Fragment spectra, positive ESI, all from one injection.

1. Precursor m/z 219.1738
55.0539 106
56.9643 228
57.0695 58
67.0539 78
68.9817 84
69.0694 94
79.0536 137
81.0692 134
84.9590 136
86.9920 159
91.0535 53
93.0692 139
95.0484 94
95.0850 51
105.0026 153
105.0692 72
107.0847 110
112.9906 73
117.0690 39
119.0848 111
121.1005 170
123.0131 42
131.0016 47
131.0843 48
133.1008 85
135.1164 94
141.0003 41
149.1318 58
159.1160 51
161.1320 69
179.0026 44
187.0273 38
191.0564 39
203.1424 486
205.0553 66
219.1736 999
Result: Likely formula C15H22O ([M+H]+, ion C15H23O+). Confidence 0.72. RT 6.5 min.
Annotated peaks: 219.1736 C15H23O+ (precursor); 203.1424 C14H19O+ loss of CH4; 161.1320 C12H17+ loss of C3H6O; 159.1160 C12H15+ loss of C3H8O; 149.1318 C11H17+ loss of C4H6O; 135.1164 C10H15+ loss of C5H8O; 133.1008 C10H13+ loss of C5H10O; 131.0843 C10H11+ loss of C5H12O; 121.1005 C9H13+ loss of C6H10O; 119.0848 C9H11+ loss of C6H12O; 117.0690 C9H9+ loss of C6H14O; 107.0847 C8H11+ loss of C7H12O; 105.0692 C8H9+ loss of C7H14O; 95.0850 C7H11+ loss of C8H12O; 95.0484 C6H7O+ loss of C9H16; 93.0692 C7H9+ loss of C8H14O; 91.0535 C7H7+ loss of C8H16O; 81.0692 C6H9+ loss of C9H14O; 79.0536 C6H7+ loss of C9H16O; 69.0694 C5H9+ loss of C10H14O; 67.0539 C5H7+ loss of C10H16O; 57.0695 C4H9+ loss of C11H14O; 55.0539 C4H7+ loss of C11H16O

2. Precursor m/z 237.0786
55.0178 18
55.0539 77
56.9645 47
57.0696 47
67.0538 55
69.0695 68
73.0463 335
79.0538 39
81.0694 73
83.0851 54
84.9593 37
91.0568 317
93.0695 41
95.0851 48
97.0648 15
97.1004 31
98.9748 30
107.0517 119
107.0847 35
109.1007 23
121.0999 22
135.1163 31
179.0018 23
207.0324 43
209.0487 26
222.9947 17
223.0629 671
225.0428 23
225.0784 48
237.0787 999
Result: Likely siloxane background ion. Confidence 0.95. RT 6.4 min.

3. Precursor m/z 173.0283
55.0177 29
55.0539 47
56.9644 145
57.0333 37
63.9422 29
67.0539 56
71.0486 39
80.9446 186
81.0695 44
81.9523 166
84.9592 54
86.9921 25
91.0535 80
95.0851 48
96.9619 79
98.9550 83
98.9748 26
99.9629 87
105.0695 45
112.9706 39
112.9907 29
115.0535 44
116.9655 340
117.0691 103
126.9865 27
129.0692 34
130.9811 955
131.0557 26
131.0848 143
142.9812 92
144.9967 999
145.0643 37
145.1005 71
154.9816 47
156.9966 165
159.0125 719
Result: Likely inorganic or metal-containing ion. A better scan would help confirm this. Confidence 0.78. RT 6.5 min.

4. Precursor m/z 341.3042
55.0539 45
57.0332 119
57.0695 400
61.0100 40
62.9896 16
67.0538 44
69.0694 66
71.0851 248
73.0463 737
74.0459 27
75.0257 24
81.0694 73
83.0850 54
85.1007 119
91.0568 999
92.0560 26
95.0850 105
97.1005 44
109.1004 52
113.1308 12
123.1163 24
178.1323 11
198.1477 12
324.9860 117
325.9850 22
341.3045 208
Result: Composition C21H41O3+; not identified further. A better scan would help confirm this. Some main peaks are unassigned, so the spectrum may be mixed. RT 6.5 min.

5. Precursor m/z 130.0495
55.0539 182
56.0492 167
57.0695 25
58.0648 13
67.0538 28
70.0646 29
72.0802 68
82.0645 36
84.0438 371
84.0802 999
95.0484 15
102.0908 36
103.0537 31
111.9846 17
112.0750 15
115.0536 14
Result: Likely formula C5H7NO3 ([M+H]+, ion C5H8NO3+). Some main peaks are unassigned, so the spectrum may be mixed. RT 6.4 min.

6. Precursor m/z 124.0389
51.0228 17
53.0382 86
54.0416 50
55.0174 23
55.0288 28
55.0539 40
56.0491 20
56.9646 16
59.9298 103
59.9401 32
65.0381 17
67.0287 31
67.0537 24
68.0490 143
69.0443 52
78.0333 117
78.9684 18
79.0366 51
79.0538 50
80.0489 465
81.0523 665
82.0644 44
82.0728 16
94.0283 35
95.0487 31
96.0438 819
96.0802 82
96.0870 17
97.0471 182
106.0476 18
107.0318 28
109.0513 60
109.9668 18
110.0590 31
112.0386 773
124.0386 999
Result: Likely formula C6H5NO2 ([M+H]+, ion C6H6NO2+). Confidence 0.80. RT 6.5 min.
Annotated peaks: 124.0386 C6H6NO2+ (precursor); 96.0438 C5H6NO+ loss of CO; 94.0283 C5H4NO+ loss of CH2O; 80.0489 C5H6N+ loss of CO2; 78.0333 C5H4N+ loss of CH2O2; 68.0490 C4H6N+ loss of C2O2; 53.0382 C4H5+ loss of C2HNO2

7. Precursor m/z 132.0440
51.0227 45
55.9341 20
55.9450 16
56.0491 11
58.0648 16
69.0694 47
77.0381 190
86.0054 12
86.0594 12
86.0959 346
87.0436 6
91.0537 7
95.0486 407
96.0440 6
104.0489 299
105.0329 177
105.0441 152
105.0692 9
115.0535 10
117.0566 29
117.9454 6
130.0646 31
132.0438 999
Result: Ion formula probably C8H6NO+. The call may need more than this one scan. RT 6.4 min.

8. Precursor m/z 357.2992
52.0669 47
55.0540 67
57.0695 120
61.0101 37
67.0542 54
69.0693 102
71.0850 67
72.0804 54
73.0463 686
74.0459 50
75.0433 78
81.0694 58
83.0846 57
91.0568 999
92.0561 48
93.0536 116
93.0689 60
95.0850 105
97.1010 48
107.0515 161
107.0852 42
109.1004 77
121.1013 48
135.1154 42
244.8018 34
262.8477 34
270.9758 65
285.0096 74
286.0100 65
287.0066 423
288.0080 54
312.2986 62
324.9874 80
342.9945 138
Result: Ion formula probably C21H41O4+. Some main peaks are unassigned, so the spectrum may be mixed. RT 6.5 min.

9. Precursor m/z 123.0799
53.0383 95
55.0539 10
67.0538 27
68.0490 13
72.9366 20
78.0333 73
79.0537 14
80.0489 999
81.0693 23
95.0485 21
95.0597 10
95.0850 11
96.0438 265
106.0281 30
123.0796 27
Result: Ion formula probably C8H11O+. The call may need more than this one scan. Some main peaks are unassigned, so the spectrum may be mixed. RT 6.5 min.

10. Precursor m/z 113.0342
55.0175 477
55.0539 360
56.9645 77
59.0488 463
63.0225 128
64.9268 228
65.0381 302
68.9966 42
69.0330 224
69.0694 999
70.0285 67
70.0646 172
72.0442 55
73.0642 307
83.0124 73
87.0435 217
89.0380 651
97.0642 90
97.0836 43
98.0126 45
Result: Composition C4H5N2O2+; not identified further. A better scan would help confirm this. Some main peaks are unassigned, so the spectrum may be mixed. RT 6.4 min.

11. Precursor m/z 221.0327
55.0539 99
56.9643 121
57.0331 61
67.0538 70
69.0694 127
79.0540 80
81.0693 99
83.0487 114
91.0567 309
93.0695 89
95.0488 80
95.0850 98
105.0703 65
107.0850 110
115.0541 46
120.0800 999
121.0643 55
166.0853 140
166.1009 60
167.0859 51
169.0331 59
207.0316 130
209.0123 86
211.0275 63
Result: Probably not a sample metabolite as such: calcium adduct ion, CaC6H13O6+. A better scan would help confirm this. Confidence 0.92. RT 6.4 min.

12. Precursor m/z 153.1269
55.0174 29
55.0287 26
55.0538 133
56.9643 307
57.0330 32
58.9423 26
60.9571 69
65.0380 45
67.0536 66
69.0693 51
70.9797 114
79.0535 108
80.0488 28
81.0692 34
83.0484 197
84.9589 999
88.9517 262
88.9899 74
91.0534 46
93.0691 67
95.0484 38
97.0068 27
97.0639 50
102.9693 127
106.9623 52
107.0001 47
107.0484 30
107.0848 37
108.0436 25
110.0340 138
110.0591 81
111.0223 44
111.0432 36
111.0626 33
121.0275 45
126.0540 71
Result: Likely formula C10H16O ([M+H]+, ion C10H17O+). Some main peaks are unassigned, so the spectrum may be mixed. RT 6.5 min.

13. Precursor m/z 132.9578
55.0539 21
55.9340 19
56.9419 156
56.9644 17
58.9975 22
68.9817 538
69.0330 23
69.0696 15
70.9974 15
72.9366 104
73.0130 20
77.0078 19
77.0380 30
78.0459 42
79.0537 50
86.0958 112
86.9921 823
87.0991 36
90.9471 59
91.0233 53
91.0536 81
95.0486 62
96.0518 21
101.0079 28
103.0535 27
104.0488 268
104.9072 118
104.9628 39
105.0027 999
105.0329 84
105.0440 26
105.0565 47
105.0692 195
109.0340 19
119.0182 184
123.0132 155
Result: Losses from the precursor: C2H4O2 to 72.9366. RT 6.5 min.

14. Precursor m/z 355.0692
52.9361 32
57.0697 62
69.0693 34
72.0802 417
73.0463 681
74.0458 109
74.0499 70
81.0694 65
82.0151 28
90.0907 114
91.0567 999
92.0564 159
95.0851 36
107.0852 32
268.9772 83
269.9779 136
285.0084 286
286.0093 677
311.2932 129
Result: Likely metal adduct ion. A better scan would help confirm this. Confidence 0.95. RT 6.5 min.

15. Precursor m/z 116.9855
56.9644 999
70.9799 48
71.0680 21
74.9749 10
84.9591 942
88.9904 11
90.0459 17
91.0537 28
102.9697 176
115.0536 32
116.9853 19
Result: Likely inorganic or metal-containing ion. Confidence 0.80. RT 6.5 min.

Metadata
Organism: Homo sapiens
MS platform: Orbitrap Fusion Lumos
Sample: material: plasma (NIST SRM 1950); extract: cold ethanol protein precipitation; method: C18 HSS T3, positive mode
Project: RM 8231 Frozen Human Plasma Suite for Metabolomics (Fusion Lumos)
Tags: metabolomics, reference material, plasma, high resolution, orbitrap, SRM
